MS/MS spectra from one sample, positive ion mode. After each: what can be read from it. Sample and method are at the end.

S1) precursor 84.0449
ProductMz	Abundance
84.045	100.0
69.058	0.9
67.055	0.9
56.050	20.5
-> Likely formula C4H5NO ([M+H]+, ion C4H6NO+). Confidence 0.80. It comes off at 5.5 min.
Peak formulas, by exact mass: m/z 56.050 C3H6N+ (loss of CO); m/z 84.045 C4H6NO+ (precursor)

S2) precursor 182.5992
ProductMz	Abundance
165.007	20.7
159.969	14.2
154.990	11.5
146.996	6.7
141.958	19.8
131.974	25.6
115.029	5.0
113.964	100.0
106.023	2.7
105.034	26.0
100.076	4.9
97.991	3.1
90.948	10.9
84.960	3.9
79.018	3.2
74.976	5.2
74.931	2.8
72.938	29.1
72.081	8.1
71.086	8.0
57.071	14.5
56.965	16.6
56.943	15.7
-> No confident match or formula. It comes off at 5.5 min.

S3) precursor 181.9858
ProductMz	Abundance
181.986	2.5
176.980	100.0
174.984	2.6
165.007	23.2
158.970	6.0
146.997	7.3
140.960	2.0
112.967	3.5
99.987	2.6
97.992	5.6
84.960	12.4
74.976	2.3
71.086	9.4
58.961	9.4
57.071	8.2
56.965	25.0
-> Likely inorganic or metal-containing ion. Confidence 0.80. It comes off at 5.5 min.

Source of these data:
MS platform: Q Exactive Plus
Run details: material: backyard soil; setting: city: McLoud; method: C18 reverse phase, positive mode, Q Exactive Plus; state: OK; extract: methanol/dichloromethane/ethyl acetate/acetonitrile 1:1:1:1
Study: Universtiy of Oklahoma USA soils 2019
MassIVE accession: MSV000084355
